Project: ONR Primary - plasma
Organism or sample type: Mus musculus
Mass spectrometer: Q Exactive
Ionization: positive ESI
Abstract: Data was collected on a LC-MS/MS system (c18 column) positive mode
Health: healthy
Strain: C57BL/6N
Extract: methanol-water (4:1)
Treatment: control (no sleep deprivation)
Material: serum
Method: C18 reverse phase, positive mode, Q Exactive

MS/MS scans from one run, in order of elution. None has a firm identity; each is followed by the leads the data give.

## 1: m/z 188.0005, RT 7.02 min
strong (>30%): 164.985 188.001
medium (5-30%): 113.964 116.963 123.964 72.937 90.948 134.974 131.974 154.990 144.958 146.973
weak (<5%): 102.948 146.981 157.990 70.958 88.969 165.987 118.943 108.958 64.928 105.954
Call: Reads as inorganic or metal-containing ion. Confidence 0.80.

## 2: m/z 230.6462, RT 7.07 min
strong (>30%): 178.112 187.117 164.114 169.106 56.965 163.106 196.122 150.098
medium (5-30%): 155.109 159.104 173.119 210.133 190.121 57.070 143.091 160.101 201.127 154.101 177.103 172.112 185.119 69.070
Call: Unassigned.

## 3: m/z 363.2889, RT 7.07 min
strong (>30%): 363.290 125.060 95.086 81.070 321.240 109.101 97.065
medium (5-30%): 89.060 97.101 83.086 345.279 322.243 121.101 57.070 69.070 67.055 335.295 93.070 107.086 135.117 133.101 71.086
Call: Best ion formula, uncertain: C23H39O3+. Confidence 0.69.
Peak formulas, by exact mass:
  363.290 C23H39O3+ (precursor)
  345.279 C23H37O2+ loss of H2O
  335.295 C22H39O2+ loss of CO
  135.117 C10H15+
  133.101 C10H13+
  125.060 C7H9O2+
  121.101 C9H13+
  109.101 C8H13+
  107.086 C8H11+
  97.101 C7H13+
  97.065 C6H9O+
  95.086 C7H11+
  93.070 C7H9+
  83.086 C6H11+
  81.070 C6H9+
  71.086 C5H11+
  69.070 C5H9+
  67.055 C5H7+
  57.070 C4H9+

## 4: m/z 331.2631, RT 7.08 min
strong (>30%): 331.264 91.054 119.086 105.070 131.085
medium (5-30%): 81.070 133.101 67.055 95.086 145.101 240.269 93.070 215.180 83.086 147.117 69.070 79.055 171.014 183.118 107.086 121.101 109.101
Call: C22H35O2+; most likely C22H34O2 as [M+H]+. No structure assigned. Likely class: Fatty Acyls. Confidence 0.79.
Peak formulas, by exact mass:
  331.264 C22H35O2+ (precursor)
  215.180 C16H23+
  147.117 C11H15+
  145.101 C11H13+
  133.101 C10H13+
  131.085 C10H11+
  121.101 C9H13+
  119.086 C9H11+
  109.101 C8H13+
  107.086 C8H11+
  105.070 C8H9+
  95.086 C7H11+
  93.070 C7H9+
  91.054 C7H7+
  83.086 C6H11+
  81.070 C6H9+
  79.055 C6H7+
  69.070 C5H9+
  67.055 C5H7+

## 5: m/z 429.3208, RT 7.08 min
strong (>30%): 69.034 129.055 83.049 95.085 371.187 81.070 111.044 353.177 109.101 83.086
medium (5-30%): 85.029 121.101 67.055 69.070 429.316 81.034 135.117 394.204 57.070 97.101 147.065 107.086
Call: [M+H]+ of C24H44O6; a weak lead is Sorbitan monooleate, CCCCCCCCC=CCCCCCCCC(=O)OCC(O)C1OCC(O)C1O or something close to it. Likely class: Fatty Acyls. Confidence 0.52.
Peak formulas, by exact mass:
  147.065 C6H11O4+
  135.117 C10H15+
  129.055 C6H9O3+
  121.101 C9H13+
  111.044 C6H7O2+
  109.101 C8H13+
  107.086 C8H11+
  97.101 C7H13+
  95.085 C7H11+
  85.029 C4H5O2+
  83.086 C6H11+
  83.049 C5H7O+
  81.070 C6H9+
  81.034 C5H5O+
  69.070 C5H9+
  69.034 C4H5O+
  67.055 C5H7+
  57.070 C4H9+
Candidates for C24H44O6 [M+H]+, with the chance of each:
  0.48 Sorbitan monooleate, CCCCCCCCC=CCCCCCCCC(=O)OCC(O)C1OCC(O)C1O
  0.05 CCCCCCCCC=CCCCCCCCC(=O)OC(CO)C1OCC(O)C1O
  0.47 not listed

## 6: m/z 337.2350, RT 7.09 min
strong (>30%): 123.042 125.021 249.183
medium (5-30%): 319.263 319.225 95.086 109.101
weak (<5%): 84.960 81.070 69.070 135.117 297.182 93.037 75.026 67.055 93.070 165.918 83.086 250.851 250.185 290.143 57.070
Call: Best ion formula, uncertain: C18H34NaO4+. This ion alone may not settle the call. Confidence 0.84.
Peak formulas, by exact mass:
  319.225 C18H32NaO3+ loss of H2O
  249.183 C14H26NaO2+ loss of C4H8O2
  125.021 C4H6NaO3+
  123.042 C5H8NaO2+
  109.101 C8H13+
  95.086 C7H11+

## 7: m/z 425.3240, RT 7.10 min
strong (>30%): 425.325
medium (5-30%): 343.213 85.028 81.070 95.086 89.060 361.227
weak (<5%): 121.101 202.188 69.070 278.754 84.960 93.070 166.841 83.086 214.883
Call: By mass alone: 121.101 C9H13+, 95.086 C7H11+, 93.070 C7H9+, 89.060 C4H9O2+, 85.028 C4H5O2+, 83.086 C6H11+, 81.070 C6H9+, 69.070 C5H9+. Commonly read as 89.060 (polyethylene glycol unit), though other structures fit.

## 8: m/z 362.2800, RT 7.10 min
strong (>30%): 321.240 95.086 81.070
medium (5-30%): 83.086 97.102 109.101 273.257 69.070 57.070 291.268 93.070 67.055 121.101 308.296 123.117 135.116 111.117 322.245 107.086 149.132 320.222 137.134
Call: By mass alone: 149.132 C11H17+, 135.116 C10H15+, 123.117 C9H15+, 121.101 C9H13+, 111.117 C8H15+, 109.101 C8H13+, 107.086 C8H11+, 97.102 C7H13+, 95.086 C7H11+, 93.070 C7H9+, 83.086 C6H11+, 81.070 C6H9+, 69.070 C5H9+, 67.055 C5H7+, 57.070 C4H9+.

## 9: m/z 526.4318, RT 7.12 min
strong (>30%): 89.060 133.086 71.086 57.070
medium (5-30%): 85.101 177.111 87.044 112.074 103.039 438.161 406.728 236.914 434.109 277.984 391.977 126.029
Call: [M+NH4]+ of C27H56O8; a weak lead is CCCCCCCCCCCCCOCCOCCOCCOCCOCCOCCOCCO or something close to it. Likely class: Organooxygen compounds. Confidence 0.67.
Peak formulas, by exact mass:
  103.039 C4H7O3+
  87.044 C4H7O2+
  85.101 C6H13+
  71.086 C5H11+
  57.070 C4H9+
Candidates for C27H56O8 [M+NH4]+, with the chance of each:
  0.67 CCCCCCCCCCCCCOCCOCCOCCOCCOCCOCCOCCO
  0.04 CC(C)CCCCCCCCCCOCCOCCOCCOCCOCCOCCOCCO
  0.29 not listed

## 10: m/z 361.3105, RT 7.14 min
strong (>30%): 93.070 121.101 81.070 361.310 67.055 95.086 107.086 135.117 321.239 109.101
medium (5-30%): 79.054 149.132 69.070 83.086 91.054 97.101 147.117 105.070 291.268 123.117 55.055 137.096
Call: Likely the lipid FA 24:4 (C24H40O2, [M+H]+). Confidence 0.83.
Peak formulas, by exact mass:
  361.310 C24H41O2+ (precursor)
  291.268 C20H35O+ loss of C4H6O
  149.132 C11H17+
  147.117 C11H15+
  137.096 C9H13O+
  135.117 C10H15+
  123.117 C9H15+
  121.101 C9H13+
  109.101 C8H13+
  107.086 C8H11+
  105.070 C8H9+
  97.101 C7H13+
  95.086 C7H11+
  93.070 C7H9+
  91.054 C7H7+
  83.086 C6H11+
  81.070 C6H9+
  79.054 C6H7+
  69.070 C5H9+
  67.055 C5H7+
  55.055 C4H7+

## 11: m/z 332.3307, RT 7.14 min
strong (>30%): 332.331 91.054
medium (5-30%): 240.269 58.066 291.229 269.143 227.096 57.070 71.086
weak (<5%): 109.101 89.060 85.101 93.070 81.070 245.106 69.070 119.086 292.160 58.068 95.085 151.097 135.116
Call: Likely Benzyl-dimethyl-tetradecylammonium, CCCCCCCCCCCCCC[N+](C)(C)Cc1ccccc1 or a close isomer (C23H42N, [M]+). Likely class: Benzene and substituted derivatives. Confidence 0.90.
Peak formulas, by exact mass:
  332.331 C23H42N+ (precursor)
  240.269 C16H34N+ loss of C7H8
  135.116 C10H15+
  119.086 C9H11+
  109.101 C8H13+
  95.085 C7H11+
  93.070 C7H9+
  91.054 C7H7+
  85.101 C6H13+
  81.070 C6H9+
  71.086 C5H11+
  69.070 C5H9+
  58.066 C3H8N+
  57.070 C4H9+
Candidates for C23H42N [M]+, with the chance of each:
  0.90 Benzyl-dimethyl-tetradecylammonium, CCCCCCCCCCCCCC[N+](C)(C)Cc1ccccc1
  0.10 not listed

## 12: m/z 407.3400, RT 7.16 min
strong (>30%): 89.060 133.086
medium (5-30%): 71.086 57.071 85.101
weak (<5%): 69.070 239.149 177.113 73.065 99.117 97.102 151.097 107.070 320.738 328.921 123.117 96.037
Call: By mass alone: 133.086 C6H13O3+, 89.060 C4H9O2+, 85.101 C6H13+, 71.086 C5H11+, 57.071 C4H9+. Commonly read as 133.086 (polyethylene glycol unit), 89.060 (polyethylene glycol unit), though other structures fit.

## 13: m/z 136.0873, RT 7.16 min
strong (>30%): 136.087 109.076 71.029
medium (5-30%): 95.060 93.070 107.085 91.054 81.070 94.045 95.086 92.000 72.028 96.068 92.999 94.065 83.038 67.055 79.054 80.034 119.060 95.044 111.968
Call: Ion formula C7H10N3+; adduct and structure open.

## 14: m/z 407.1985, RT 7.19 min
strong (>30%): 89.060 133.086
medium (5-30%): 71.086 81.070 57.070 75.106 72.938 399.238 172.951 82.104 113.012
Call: By mass alone: 133.086 C6H13O3+, 89.060 C4H9O2+, 81.070 C6H9+, 71.086 C5H11+, 57.070 C4H9+. Commonly read as 133.086 (polyethylene glycol unit), 89.060 (polyethylene glycol unit), though other structures fit.

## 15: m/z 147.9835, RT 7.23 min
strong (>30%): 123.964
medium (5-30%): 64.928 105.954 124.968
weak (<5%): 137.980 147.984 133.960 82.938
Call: Reads as inorganic or metal-containing ion. Confidence 0.80.
